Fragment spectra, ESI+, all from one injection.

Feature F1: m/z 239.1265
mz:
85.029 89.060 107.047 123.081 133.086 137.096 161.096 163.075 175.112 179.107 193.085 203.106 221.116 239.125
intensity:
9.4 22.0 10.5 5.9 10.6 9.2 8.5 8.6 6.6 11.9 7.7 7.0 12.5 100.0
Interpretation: Neutral losses: H2O to 221.116, 2 H2O to 203.106, C2H6O to 193.085, C2H4O2 to 179.107. Fragments with one fitting formula: 161.096 C11H13O+, 137.096 C9H13O+, 89.060 C4H9O2+, 85.029 C4H5O2+. Often a marker: 89.060 (polyethylene glycol unit); isomers are possible. tR 215 s.

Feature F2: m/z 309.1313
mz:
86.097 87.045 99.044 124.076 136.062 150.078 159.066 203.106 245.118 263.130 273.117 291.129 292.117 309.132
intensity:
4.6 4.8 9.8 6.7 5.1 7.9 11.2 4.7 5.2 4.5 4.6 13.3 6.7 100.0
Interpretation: Fragments with one fitting formula: 159.066 C7H11O4+, 150.078 C6H8N5+, 136.062 C5H6N5+, 124.076 C7H10NO+, 99.044 C5H7O2+, 87.045 C4H7O2+, 86.097 C5H12N+. Often a marker: 136.062 (protonated adenine), 86.097 (leucine or isoleucine immonium); isomers are possible. tR 220 s.

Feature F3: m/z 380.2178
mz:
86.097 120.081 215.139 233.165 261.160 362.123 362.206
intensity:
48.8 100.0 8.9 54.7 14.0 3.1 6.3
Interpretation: C19H30N3O5+; most likely C19H29N3O5 as [M+H]+. No structure assigned. Confidence 0.98. tR 221 s.
Annotated peaks: 261.160 C15H21N2O2+; 233.165 C14H21N2O+; 215.139 C10H19N2O3+; 120.081 C8H10N+; 86.097 C5H12N+
Possible structures for C19H29N3O5 [M+H]+ (probability): Leu-Phe-Thr, CC(C)CC(N)C(=O)NC(Cc1ccccc1)C(=O)NC(C(=O)O)C(C)O (23%); other (77%)

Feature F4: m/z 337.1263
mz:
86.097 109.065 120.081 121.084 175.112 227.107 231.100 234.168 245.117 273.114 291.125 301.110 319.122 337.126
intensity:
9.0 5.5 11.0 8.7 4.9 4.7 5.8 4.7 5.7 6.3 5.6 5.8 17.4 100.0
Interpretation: Fragments with one fitting formula: 120.081 C8H10N+, 109.065 C7H9O+, 86.097 C5H12N+. Often a marker: 120.081 (phenylalanine immonium), 86.097 (leucine or isoleucine immonium); isomers are possible. tR 224 s.

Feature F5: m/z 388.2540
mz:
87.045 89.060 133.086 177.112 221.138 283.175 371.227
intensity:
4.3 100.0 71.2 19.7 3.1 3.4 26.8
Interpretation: Tentatively Octaethylene glycol, OCCOCCOCCOCCOCCOCCOCCOCCO (C16H34O9, [M+NH4]+). Class: Organooxygen compounds. Confidence 0.56. tR 225 s.
Annotated peaks: 371.227 C16H35O9+; 177.112 C8H17O4+; 89.060 C4H9O2+; 87.045 C4H7O2+
Possible structures for C16H34O9 [M+NH4]+ (probability): Octaethylene glycol, OCCOCCOCCOCCOCCOCCOCCOCCO (56%); other (44%)

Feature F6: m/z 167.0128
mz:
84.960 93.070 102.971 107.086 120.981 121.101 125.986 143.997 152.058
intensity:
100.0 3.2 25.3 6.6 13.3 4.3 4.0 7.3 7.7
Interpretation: Likely inorganic or metal-containing ion. Confidence 0.80. tR 228 s.

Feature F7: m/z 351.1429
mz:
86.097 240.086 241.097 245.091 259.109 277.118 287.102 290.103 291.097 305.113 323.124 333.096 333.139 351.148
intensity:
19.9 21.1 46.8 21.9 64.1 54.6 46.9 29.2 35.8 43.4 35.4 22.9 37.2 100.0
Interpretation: No confident match or formula. tR 229 s.

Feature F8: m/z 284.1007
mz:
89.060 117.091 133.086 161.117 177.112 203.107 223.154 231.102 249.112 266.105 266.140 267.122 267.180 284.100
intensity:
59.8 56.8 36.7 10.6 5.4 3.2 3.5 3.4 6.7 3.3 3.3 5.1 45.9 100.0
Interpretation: The ion is C13H15N3NaO3+. This ion alone may not settle the call. tR 230 s.

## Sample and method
Source given for the study: environmental samples
Acquired on: Q Exactive
Material: seawater dissolved organic matter
Extract: PPL solid-phase extraction
Data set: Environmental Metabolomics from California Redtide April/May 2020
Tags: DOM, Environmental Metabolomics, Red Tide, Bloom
